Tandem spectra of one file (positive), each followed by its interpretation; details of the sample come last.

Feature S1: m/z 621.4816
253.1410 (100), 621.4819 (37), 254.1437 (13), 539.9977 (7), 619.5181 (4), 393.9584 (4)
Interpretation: C39H66NaO4+; most likely C39H66O4 as [M+Na]+. No structure assigned. This scan alone may not settle the call. Confidence 0.74. RT = 10.8 min.
Possible structures for C39H66O4 [M+Na]+ (probability): CC(C)CCCC(C)C1CCC2C3CC=C4CC(OC(=O)CCCCCCCCCCC(=O)O)CCC4(C)C3CCC12C, p=23% | CCOC(=O)CCCCCCCCC(=O)OC1CCC2(C)C(=CCC3C2CCC2(C)C(C(C)CCCC(C)C)CCC32)C1, p=13% | CCC1CC(C)OC(CCCCC(=O)OC2CCC3(C)C(=CCC4C3CCC3(C)C(C(C)CCCC(C)C)CCC43)C2)O1, p=5% | none of these, p=59%

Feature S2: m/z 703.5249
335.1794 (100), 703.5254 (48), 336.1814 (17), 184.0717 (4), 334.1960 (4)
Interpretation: Candidate ion formulas, none certain: C39H76O8P+ (100% of fragment height). RT = 11.0 min

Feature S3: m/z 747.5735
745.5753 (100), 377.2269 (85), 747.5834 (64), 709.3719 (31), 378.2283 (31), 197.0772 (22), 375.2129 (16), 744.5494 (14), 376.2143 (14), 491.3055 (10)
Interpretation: Best ion formula, uncertain: C45H79O8+. This ion alone may not settle the call. RT = 10.7 min

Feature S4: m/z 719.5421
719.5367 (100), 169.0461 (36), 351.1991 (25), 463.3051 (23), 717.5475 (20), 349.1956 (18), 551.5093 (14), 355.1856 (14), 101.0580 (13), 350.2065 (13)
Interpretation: No annotation. RT = 10.7 min

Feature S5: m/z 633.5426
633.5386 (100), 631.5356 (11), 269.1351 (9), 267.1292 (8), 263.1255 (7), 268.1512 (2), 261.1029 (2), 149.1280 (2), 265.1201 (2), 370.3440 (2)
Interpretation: Best ion formula, uncertain: C40H73O5+. This ion alone may not settle the call. RT = 10.6 min

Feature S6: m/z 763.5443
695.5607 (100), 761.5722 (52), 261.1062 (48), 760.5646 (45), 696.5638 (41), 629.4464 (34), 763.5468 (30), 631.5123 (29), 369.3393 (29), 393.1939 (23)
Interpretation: Not annotated. RT = 10.6 min

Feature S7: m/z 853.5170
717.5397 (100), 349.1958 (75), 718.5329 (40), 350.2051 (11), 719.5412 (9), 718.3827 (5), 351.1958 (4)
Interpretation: Best ion formula, uncertain: C48H79KO8P+. This ion alone may not settle the call. RT = 12.1 min

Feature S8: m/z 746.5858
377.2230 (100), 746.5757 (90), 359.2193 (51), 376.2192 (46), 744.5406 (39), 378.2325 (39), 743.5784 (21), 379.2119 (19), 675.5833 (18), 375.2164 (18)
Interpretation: Candidate ion formulas, none certain: C45H80NO7+ (84% of fragment height). RT = 11.8 min

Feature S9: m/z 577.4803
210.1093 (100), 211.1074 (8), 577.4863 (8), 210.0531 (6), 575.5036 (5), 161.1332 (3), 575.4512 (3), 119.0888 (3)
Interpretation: Candidate ion formulas, none certain: C31H65N2O7+ (67% of fragment height). RT = 10.1 min

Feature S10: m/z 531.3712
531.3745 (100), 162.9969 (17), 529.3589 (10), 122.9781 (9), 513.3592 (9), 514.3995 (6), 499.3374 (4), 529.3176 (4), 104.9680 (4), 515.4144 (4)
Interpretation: Neutral losses: H2O to 513.3592. RT = 9.0 min

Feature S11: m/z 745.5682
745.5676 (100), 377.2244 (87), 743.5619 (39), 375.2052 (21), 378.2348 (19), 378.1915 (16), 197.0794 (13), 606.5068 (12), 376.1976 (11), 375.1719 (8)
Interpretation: Candidate ion formulas, none certain: C44H77N2O7+ (88% of fragment height). RT = 10.7 min

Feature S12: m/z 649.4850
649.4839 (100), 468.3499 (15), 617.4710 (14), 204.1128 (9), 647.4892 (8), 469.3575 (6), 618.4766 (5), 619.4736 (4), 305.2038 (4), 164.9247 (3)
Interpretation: Neutral losses: CH2O to 619.4736. RT = 9.2 min

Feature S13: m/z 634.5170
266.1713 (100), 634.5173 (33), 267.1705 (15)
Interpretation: Candidate ion formulas, none certain: C35H73NO6P+ (74% of fragment height). RT = 11.7 min

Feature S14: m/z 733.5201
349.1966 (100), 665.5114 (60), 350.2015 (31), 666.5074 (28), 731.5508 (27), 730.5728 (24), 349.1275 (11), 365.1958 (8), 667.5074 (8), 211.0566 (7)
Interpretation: Candidate ion formulas, none certain: C43H73O9+ (63% of fragment height). RT = 9.9 min

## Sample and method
Source given for the study: animalia
MS platform: maXis
Preparation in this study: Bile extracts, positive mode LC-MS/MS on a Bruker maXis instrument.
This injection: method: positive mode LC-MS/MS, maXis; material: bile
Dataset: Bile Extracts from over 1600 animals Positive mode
Tags: Bile Acids, Animals, Bile Salts
